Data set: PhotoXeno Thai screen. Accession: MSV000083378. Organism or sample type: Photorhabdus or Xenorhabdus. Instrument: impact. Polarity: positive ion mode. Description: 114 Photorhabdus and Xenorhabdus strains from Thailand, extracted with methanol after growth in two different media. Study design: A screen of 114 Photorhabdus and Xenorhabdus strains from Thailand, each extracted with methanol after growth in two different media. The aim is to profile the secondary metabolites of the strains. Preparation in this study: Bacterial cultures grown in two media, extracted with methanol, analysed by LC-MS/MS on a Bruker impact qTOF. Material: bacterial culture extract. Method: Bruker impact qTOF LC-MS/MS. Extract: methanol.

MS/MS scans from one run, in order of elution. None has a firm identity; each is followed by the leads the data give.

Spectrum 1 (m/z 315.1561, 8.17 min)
163.0761:13[C10H11O2+] 212.0533:7 212.0821:18 213.0911:9[C14H13O2+] 240.0469:10 241.0511:7 241.1213:33[C16H17O2+ (C3H6O2 lost)] 242.1255:6 258.0564:6 315.1597:100[C19H23O4+ precursor]
Annotation: Best ion formula, uncertain: C19H23O4+. A better scan would help confirm this. Estimated probability 0.81.

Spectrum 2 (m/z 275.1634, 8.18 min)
95.0846:56[C7H11+] 97.1001:100[C7H13+] 98.1037:12 107.0834:8[C8H11+] 109.0995:15[C8H13+] 111.1162:29[C8H15+] 118.9457:8 181.0635:8 197.1266:8 225.0920:12
Annotation: Best ion formula, uncertain: C17H23O3+. Estimated probability 0.51.

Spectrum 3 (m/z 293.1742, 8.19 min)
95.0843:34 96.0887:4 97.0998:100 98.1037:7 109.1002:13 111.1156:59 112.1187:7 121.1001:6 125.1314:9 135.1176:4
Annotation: Formula candidates: C17H25O4+ (score 0.61, explains 71%); C14H29O4S+ (score 0.15, explains 78%). Top candidate: [M+H]+ of C17H24O4. If C17H25O4+: peaks explained: 125.1314 C9H17+, 121.1001 C9H13+, 111.1156 C8H15+, 109.1002 C8H13+, 97.0998 C7H13+, 95.0843 C7H11+.
